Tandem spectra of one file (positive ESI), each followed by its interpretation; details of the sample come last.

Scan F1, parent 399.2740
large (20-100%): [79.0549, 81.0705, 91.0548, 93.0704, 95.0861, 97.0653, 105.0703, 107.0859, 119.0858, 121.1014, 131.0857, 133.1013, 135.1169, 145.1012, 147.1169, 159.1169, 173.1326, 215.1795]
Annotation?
Small ions: 173.1326 C13H17+, 159.1169 C12H15+, 147.1169 C11H15+, 145.1012 C11H13+, 135.1169 C10H15+, 133.1013 C10H13+, 131.0857 C10H11+, 121.1014 C9H13+, 119.0858 C9H11+, 107.0859 C8H11+, 105.0703 C8H9+, 97.0653 C6H9O+, 95.0861 C7H11+, 93.0704 C7H9+, 91.0548 C7H7+. Possible markers: 91.0548 (benzyl or tropylium). No confident formula. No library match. Elutes at 6.9 min.

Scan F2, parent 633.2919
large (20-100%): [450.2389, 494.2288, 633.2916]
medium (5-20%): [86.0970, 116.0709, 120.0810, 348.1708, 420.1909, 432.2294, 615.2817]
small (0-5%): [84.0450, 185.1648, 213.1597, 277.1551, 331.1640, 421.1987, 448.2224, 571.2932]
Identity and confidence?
C34H41N4O8+; most likely C34H40N4O8 as [M+H]+. No structure assigned. Class: Tetrapyrroles and derivatives. A better scan would help confirm this. Estimated probability 0.91. Elutes at 6.8 min.
Peak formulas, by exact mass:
84.0450 = C4H6NO+
86.0970 = C5H12N+
116.0709 = C5H10NO2+
120.0810 = C8H10N+
185.1648 = C10H21N2O+
213.1597 = C11H21N2O2+
277.1551 = C15H21N2O3+
348.1708 = C21H22N3O2+
421.1987 = C21H29N2O7+
432.2294 = C26H30N3O3+
448.2224 = C26H30N3O4+
450.2389 = C26H32N3O4+
494.2288 = C27H32N3O6+
571.2932 = C33H39N4O5+ (loss of CH2O3)
615.2817 = C34H39N4O7+ (loss of H2O)
633.2916 = precursor

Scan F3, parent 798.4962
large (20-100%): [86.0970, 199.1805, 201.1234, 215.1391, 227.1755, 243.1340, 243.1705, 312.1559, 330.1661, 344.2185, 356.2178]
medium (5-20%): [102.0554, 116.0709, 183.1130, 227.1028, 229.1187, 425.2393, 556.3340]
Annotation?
Small ions: 116.0709 C5H10NO2+, 102.0554 C4H8NO2+, 86.0970 C5H12N+. Possible markers: 86.0970 (leucine or isoleucine immonium). No confident formula. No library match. Elutes at 6.6 min.

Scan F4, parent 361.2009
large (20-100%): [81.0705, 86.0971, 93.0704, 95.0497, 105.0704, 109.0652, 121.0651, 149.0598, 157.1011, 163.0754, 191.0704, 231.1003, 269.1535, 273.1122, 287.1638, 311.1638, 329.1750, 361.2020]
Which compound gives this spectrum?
Mass differences fit CH4O to 329.1750. Small ions: 157.1011 C12H13+, 121.0651 C8H9O+, 109.0652 C7H9O+, 105.0704 C8H9+, 95.0497 C6H7O+, 93.0704 C7H9+, 86.0971 C5H12N+. Possible markers: 86.0971 (leucine or isoleucine immonium). No confident formula. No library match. Elutes at 6.6 min.

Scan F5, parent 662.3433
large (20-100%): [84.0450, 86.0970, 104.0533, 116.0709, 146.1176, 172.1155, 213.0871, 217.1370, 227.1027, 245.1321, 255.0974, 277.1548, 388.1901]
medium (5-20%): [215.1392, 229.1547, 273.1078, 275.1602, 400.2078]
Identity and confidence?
C29H52N5O10S+; most likely C29H51N5O10S as [M+H]+. No structure assigned. Estimated probability 0.78. Elutes at 6.5 min.
Peak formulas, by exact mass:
84.0450 = C4H6NO+
86.0970 = C5H12N+
104.0533 = C4H10NS+
116.0709 = C5H10NO2+
146.1176 = C7H16NO2+
172.1155 = C9H18NS+
213.0871 = C9H13N2O4+
215.1392 = C10H19N2O3+
217.1370 = C10H21N2OS+
227.1027 = C10H15N2O4+
229.1547 = C11H21N2O3+
255.0974 = C11H15N2O5+
273.1078 = C11H17N2O6+
275.1602 = C12H23N2O5+
277.1548 = C15H21N2O3+
388.1901 = C17H30N3O5S+
400.2078 = C18H30N3O7+

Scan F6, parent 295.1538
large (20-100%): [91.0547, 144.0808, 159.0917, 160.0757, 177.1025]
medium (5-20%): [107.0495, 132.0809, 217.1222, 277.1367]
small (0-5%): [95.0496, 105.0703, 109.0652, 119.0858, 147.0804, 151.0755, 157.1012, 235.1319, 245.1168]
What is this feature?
Ion formula probably C16H23O5+. A better scan would help confirm this. Much of the strong signal is not assigned to this ion. Elutes at 6.8 min.

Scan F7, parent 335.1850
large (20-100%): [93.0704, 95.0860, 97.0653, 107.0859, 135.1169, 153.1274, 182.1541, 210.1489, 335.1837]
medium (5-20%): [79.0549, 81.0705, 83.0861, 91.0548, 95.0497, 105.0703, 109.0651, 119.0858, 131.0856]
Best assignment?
Ion formula C19H27O5+; adduct and structure open. Estimated probability 0.99. Elutes at 6.7 min.
Peak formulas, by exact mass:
79.0549 = C6H7+
81.0705 = C6H9+
83.0861 = C6H11+
91.0548 = C7H7+
93.0704 = C7H9+
95.0497 = C6H7O+
95.0860 = C7H11+
97.0653 = C6H9O+
105.0703 = C8H9+
107.0859 = C8H11+
109.0651 = C7H9O+
119.0858 = C9H11+
131.0856 = C10H11+
135.1169 = C10H15+
153.1274 = C10H17O+
335.1837 = precursor

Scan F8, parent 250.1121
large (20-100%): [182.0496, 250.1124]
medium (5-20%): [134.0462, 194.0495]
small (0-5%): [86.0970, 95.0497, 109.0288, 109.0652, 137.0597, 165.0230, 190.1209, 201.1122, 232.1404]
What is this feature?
Tentatively N-(3-methylbut-2-enyl)-2-methylsulfanyl-7H-purin-6-amine, CSc1nc(NCC=C(C)C)c2[nH]cnc2n1 (C11H15N5S, [M+H]+). Estimated probability 0.59. Elutes at 7.1 min.
Peak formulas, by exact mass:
134.0462 = C5H4N5+
182.0496 = C6H8N5S+ (loss of C5H8)
194.0495 = C7H8N5S+ (loss of C4H8)
250.1124 = precursor
Possible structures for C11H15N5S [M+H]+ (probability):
N-(3-methylbut-2-enyl)-2-methylsulfanyl-7H-purin-6-amine, CSc1nc(NCC=C(C)C)c2[nH]cnc2n1 0.59
something else 0.41

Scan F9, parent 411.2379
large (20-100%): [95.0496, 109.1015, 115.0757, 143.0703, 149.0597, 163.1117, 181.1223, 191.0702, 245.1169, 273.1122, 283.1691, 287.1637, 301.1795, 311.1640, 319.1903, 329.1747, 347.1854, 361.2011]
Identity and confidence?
Small ions: 163.1117 C11H15O+, 143.0703 C7H11O3+, 115.0757 C6H11O2+, 109.1015 C8H13+, 95.0496 C6H7O+. No confident formula. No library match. Elutes at 6.6 min.

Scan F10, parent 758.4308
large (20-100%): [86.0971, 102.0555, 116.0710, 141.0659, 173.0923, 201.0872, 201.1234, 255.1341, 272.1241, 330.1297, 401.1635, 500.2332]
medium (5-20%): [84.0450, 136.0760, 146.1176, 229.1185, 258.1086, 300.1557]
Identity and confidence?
Ion formula probably C34H60N7O12+. Estimated probability 0.68. Elutes at 6.4 min.
Peak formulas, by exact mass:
84.0450 = C4H6NO+
86.0971 = C5H12N+
102.0555 = C4H8NO2+
116.0710 = C5H10NO2+
136.0760 = C8H10NO+
141.0659 = C6H9N2O2+
146.1176 = C7H16NO2+
173.0923 = C7H13N2O3+
201.0872 = C8H13N2O4+
201.1234 = C9H17N2O3+
229.1185 = C10H17N2O4+
255.1341 = C12H19N2O4+
258.1086 = C10H16N3O5+
272.1241 = C11H18N3O5+
300.1557 = C13H22N3O5+
330.1297 = C13H20N3O7+
401.1635 = C11H25N6O10+

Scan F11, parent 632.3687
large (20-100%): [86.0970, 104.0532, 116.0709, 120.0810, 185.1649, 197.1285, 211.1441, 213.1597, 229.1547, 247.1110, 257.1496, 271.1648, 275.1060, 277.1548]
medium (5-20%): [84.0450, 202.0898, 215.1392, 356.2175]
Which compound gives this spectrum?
C29H54N5O8S+; most likely C29H53N5O8S as [M+H]+. No structure assigned. Estimated probability 0.88. Elutes at 6.7 min.
Peak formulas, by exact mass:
84.0450 = C4H6NO+
86.0970 = C5H12N+
104.0532 = C4H10NS+
116.0709 = C5H10NO2+
120.0810 = C8H10N+
185.1649 = C10H21N2O+
197.1285 = C10H17N2O2+
202.0898 = C9H16NO2S+
211.1441 = C11H19N2O2+
213.1597 = C11H21N2O2+
215.1392 = C10H19N2O3+
229.1547 = C11H21N2O3+
247.1110 = C10H19N2O3S+
257.1496 = C12H21N2O4+
271.1648 = C13H23N2O4+
275.1060 = C11H19N2O4S+
277.1548 = C15H21N2O3+
356.2175 = C17H30N3O5+

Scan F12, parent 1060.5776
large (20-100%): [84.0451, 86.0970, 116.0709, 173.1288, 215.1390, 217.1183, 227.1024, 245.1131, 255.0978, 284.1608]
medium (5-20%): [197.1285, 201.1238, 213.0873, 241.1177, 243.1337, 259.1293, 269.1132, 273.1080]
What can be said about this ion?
Small ions: 173.1288 C8H17N2O2+, 116.0709 C5H10NO2+, 86.0970 C5H12N+. Possible markers: 86.0970 (leucine or isoleucine immonium). No confident formula. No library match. Elutes at 6.5 min.

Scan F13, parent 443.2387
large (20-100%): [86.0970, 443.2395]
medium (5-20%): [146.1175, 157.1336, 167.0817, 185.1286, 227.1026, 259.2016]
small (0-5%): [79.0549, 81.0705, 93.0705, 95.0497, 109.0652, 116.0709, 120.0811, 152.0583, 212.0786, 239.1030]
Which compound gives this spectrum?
Tentative formulas, best first: C21H35N2O8+ (89% of fragment height). If C21H35N2O8+: fragment formulas: 259.2016 C13H27N2O3+, 239.1030 C11H15N2O4+, 227.1026 C10H15N2O4+, 185.1286 C9H17N2O2+, 167.0817 C8H11N2O2+, 157.1336 C8H17N2O+, 146.1175 C7H16NO2+, 120.0811 C8H10N+, 116.0709 C5H10NO2+, 109.0652 C7H9O+, 95.0497 C6H7O+, 93.0705 C7H9+, 86.0970 C5H12N+, 81.0705 C6H9+, 79.0549 C6H7+. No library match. Elutes at 6.5 min.

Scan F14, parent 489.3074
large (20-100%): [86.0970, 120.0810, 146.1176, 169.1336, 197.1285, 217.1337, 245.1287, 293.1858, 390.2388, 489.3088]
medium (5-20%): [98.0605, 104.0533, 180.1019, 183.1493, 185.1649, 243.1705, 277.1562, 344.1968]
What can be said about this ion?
Ion formula probably C26H41N4O5+. Estimated probability 0.64. Elutes at 6.4 min.
Peak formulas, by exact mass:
86.0970 = C5H12N+
98.0605 = C5H8NO+
120.0810 = C8H10N+
146.1176 = C7H16NO2+
169.1336 = C9H17N2O+
180.1019 = C10H14NO2+
183.1493 = C10H19N2O+
185.1649 = C10H21N2O+
197.1285 = C10H17N2O2+
217.1337 = C13H17N2O+
243.1705 = C12H23N2O3+
245.1287 = C14H17N2O2+
293.1858 = C16H25N2O3+
344.1968 = C19H26N3O3+
390.2388 = C21H32N3O4+ (loss of C5H9NO)
489.3088 = precursor

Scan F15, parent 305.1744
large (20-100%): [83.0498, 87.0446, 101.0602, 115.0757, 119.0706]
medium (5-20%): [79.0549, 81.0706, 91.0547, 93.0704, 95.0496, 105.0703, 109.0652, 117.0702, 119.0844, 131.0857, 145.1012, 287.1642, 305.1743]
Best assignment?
Ion formula C18H25O4+; adduct and structure open. A better scan would help confirm this. Estimated probability 0.97. Elutes at 7.0 min.
Peak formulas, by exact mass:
79.0549 = C6H7+
81.0706 = C6H9+
83.0498 = C5H7O+
87.0446 = C4H7O2+
91.0547 = C7H7+
93.0704 = C7H9+
95.0496 = C6H7O+
101.0602 = C5H9O2+
105.0703 = C8H9+
109.0652 = C7H9O+
115.0757 = C6H11O2+
117.0702 = C9H9+
119.0706 = C5H11O3+
131.0857 = C10H11+
145.1012 = C11H13+
287.1642 = C18H23O3+ (loss of H2O)
305.1743 = precursor

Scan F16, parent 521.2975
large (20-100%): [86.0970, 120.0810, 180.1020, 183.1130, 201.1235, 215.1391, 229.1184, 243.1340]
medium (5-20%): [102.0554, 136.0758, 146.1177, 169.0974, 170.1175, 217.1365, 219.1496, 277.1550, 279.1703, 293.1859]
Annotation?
C26H41N4O7+; most likely C26H40N4O7 as [M+H]+. No structure assigned. Estimated probability 0.82. Elutes at 6.4 min.
Peak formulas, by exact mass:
86.0970 = C5H12N+
102.0554 = C4H8NO2+
120.0810 = C8H10N+
136.0758 = C8H10NO+
146.1177 = C7H16NO2+
169.0974 = C8H13N2O2+
170.1175 = C9H16NO2+
180.1020 = C10H14NO2+
183.1130 = C9H15N2O2+
201.1235 = C9H17N2O3+
215.1391 = C10H19N2O3+
219.1496 = C13H19N2O+
229.1184 = C10H17N2O4+
243.1340 = C11H19N2O4+
277.1550 = C15H21N2O3+
279.1703 = C15H23N2O3+
293.1859 = C16H25N2O3+

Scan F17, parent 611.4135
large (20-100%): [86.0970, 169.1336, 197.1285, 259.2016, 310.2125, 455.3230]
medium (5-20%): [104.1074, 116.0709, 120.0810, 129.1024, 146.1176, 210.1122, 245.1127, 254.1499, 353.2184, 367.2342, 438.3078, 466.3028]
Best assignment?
Small ions: 169.1336 C9H17N2O+, 146.1176 C7H16NO2+, 129.1024 C6H13N2O+, 120.0810 C8H10N+, 116.0709 C5H10NO2+, 104.1074 C5H14NO+, 86.0970 C5H12N+. Possible markers: 86.0970 (leucine or isoleucine immonium). Tentative formulas, best first: C30H55N6O7+ (100% of fragment height). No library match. Elutes at 6.5 min.

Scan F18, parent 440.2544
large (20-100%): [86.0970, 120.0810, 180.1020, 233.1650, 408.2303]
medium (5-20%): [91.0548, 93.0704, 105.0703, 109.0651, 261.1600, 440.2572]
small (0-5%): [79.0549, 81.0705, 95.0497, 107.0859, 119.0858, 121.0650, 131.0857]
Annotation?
Ion formula probably C25H34N3O4+. This spectrum alone may not be enough to confirm it. Estimated probability 0.66. Elutes at 6.8 min.
Peak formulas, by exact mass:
79.0549 = C6H7+
81.0705 = C6H9+
86.0970 = C5H12N+
91.0548 = C7H7+
93.0704 = C7H9+
95.0497 = C6H7O+
105.0703 = C8H9+
107.0859 = C8H11+
109.0651 = C7H9O+
119.0858 = C9H11+
120.0810 = C8H10N+
121.0650 = C8H9O+
131.0857 = C10H11+
180.1020 = C10H14NO2+
233.1650 = C14H21N2O+
261.1600 = C15H21N2O2+
440.2572 = precursor

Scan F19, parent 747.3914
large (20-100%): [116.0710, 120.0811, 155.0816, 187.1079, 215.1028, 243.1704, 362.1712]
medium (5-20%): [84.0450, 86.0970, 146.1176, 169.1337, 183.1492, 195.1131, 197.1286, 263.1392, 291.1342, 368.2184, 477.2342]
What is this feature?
Small ions: 169.1337 C9H17N2O+, 155.0816 C7H11N2O2+, 146.1176 C7H16NO2+, 120.0811 C8H10N+, 116.0710 C5H10NO2+, 86.0970 C5H12N+, 84.0450 C4H6NO+. Possible markers: 120.0811 (phenylalanine immonium), 86.0970 (leucine or isoleucine immonium). No confident formula. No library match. Elutes at 6.5 min.

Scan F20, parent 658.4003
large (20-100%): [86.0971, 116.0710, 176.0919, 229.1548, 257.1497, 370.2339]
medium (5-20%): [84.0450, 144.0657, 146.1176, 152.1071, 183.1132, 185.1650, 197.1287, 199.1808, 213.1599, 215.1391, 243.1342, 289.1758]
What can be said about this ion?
Small ions: 152.1071 C9H14NO+, 146.1176 C7H16NO2+, 144.0657 C6H10NO3+, 116.0710 C5H10NO2+, 86.0971 C5H12N+, 84.0450 C4H6NO+. Possible markers: 86.0971 (leucine or isoleucine immonium). No confident formula. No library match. Elutes at 6.6 min.

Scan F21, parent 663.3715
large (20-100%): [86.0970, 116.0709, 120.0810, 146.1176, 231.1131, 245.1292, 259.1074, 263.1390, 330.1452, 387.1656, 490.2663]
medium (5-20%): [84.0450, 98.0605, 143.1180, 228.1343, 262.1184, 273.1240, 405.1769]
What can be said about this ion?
Small ions: 146.1176 C7H16NO2+, 143.1180 C7H15N2O+, 120.0810 C8H10N+, 116.0709 C5H10NO2+, 98.0605 C5H8NO+, 86.0970 C5H12N+, 84.0450 C4H6NO+. Possible markers: 120.0810 (phenylalanine immonium), 86.0970 (leucine or isoleucine immonium), 84.0450 (glutamate or glutamine fragment). No confident formula. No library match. Elutes at 6.6 min.

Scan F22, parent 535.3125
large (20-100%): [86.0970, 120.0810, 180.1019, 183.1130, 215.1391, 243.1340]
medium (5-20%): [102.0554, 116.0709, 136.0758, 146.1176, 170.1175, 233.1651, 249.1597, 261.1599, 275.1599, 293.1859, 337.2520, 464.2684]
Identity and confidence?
C27H43N4O7+; most likely C27H42N4O7 as [M+H]+. No structure assigned. Estimated probability 0.80. Elutes at 6.8 min.
Peak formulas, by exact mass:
86.0970 = C5H12N+
102.0554 = C4H8NO2+
116.0709 = C5H10NO2+
120.0810 = C8H10N+
136.0758 = C8H10NO+
146.1176 = C7H16NO2+
170.1175 = C9H16NO2+
180.1019 = C10H14NO2+
183.1130 = C9H15N2O2+
215.1391 = C10H19N2O3+
233.1651 = C14H21N2O+
243.1340 = C11H19N2O4+
249.1597 = C14H21N2O2+
261.1599 = C15H21N2O2+
275.1599 = C12H23N2O5+
293.1859 = C16H25N2O3+

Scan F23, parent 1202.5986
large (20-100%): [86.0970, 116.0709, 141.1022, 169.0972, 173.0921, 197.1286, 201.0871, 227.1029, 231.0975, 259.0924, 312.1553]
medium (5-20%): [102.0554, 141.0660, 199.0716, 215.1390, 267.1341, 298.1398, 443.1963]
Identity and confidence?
Small ions: 173.0921 C7H13N2O3+, 169.0972 C8H13N2O2+, 141.1022 C7H13N2O+, 141.0660 C6H9N2O2+, 116.0709 C5H10NO2+, 102.0554 C4H8NO2+, 86.0970 C5H12N+. Possible markers: 86.0970 (leucine or isoleucine immonium). No confident formula. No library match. Elutes at 6.4 min.

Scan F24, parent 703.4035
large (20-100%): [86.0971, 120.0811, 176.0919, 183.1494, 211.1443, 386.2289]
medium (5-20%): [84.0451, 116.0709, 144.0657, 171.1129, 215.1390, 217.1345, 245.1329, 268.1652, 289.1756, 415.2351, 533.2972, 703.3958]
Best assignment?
Small ions: 171.1129 C8H15N2O2+, 144.0657 C6H10NO3+, 120.0811 C8H10N+, 116.0709 C5H10NO2+, 86.0971 C5H12N+. Possible markers: 120.0811 (phenylalanine immonium), 86.0971 (leucine or isoleucine immonium). No confident formula. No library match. Elutes at 6.6 min.

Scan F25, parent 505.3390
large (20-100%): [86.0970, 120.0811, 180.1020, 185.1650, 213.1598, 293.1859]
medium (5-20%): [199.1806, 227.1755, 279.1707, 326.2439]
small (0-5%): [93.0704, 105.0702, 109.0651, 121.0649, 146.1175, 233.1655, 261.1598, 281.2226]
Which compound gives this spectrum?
C27H45N4O5+; most likely C27H44N4O5 as [M+H]+. No structure assigned. Estimated probability 0.98. Elutes at 6.9 min.
Peak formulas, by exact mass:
86.0970 = C5H12N+
120.0811 = C8H10N+
180.1020 = C10H14NO2+
185.1650 = C10H21N2O+
199.1806 = C11H23N2O+
213.1598 = C11H21N2O2+
227.1755 = C12H23N2O2+
233.1655 = C14H21N2O+
279.1707 = C15H23N2O3+
293.1859 = C16H25N2O3+
326.2439 = C17H32N3O3+
Possible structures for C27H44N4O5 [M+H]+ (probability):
COC(=O)C(Cc1ccccc1)NC(=O)C(CC(C)C)NC(=O)C(CC(C)C)NC(=O)C(N)C(C)C (in silico) 0.06
COC(=O)C(Cc1ccccc1)NC(=O)C(CC(C)C)NC(=O)C(NC(=O)C(N)CC(C)C)C(C)C (in silico) 0.04
something else 0.90

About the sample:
Source given for the study: environmental samples
Mass spectrometer: Q Exactive
Extract: PPL solid-phase extraction
Material: seawater dissolved organic matter
Method: positive mode
Project: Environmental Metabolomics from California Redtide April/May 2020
